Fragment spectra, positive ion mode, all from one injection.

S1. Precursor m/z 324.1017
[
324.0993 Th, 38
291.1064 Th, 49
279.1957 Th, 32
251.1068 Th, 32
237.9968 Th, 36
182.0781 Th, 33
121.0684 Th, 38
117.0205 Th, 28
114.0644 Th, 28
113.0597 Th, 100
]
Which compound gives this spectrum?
Ranked ion formulas (unconfirmed): C14H18N3O4S+ 0.23. RT 191 s.

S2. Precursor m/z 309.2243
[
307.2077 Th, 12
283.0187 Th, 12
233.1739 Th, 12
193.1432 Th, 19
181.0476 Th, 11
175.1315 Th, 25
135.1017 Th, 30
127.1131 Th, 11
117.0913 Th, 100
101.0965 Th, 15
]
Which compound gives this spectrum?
C15H33O6+; most likely C15H32O6 as [M+H]+. No structure assigned. This scan alone may not settle the call. RT 198 s.
Candidates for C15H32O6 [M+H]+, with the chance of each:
- PPG (5), CC(O)COC(C)COC(C)COC(C)COC(C)CO (0.15)
- OCCCOCCCOCCCOCCCOCCCO (0.07)
- CC(O)COCC(C)OC(C)COCC(C)OC(C)CO (0.06)
- CC(O)COC(C)COCC(C)OCC(C)OCC(C)O (0.03)
- something else (0.69)

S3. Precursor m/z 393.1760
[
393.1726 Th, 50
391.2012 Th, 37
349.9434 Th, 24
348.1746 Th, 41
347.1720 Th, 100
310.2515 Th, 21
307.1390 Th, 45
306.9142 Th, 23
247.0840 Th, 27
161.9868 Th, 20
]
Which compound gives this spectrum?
Precursor loses CH2O2 to 347.1720. RT 200 s.

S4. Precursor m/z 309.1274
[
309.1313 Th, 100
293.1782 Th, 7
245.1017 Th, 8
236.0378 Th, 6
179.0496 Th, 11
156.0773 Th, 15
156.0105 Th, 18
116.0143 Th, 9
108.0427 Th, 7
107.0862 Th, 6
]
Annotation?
Ranked ion formulas (unconfirmed): C15H21N2O3S+ 0.12. Fragments with one fitting formula: 107.0862 C8H11+. RT 204 s.

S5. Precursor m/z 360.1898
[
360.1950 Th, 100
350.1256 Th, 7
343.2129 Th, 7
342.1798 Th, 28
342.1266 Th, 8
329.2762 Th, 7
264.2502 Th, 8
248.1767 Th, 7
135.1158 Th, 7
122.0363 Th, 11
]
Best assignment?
Ranked ion formulas (unconfirmed): C19H26N3O4+ 0.33. Precursor loses H2O to 342.1798. RT 208 s.

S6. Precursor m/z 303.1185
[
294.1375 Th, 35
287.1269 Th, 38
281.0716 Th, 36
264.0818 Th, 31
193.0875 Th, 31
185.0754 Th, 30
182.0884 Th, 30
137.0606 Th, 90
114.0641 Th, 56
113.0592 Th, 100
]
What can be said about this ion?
Tentative composition C17H19O5+. This scan alone may not settle the call. Much of the strong signal is not assigned to this ion. RT 209 s.

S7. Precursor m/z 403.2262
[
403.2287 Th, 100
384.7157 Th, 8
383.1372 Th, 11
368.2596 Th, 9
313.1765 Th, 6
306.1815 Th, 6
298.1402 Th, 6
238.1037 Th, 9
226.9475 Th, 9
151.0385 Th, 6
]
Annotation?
Tentative composition C18H36NaO8+. Another ion of the same compound would help confirm this. RT 210 s.

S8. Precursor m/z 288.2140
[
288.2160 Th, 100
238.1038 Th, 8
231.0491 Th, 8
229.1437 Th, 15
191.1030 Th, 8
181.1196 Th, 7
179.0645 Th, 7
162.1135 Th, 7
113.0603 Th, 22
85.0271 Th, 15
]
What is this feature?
Ion formula C15H30NO4+; adduct and structure open. This scan alone may not settle the call. RT 219 s.

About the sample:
Organism: Homo sapiens
Mass spectrometer: maXis
This injection: time: Week 4; method: reverse phase C18, positive ESI, Maxis Impact II; material: skin swab, armpit; clinical group: healthy
Title: Lululemon clothes study
Tags: clothes, beauty
Accession: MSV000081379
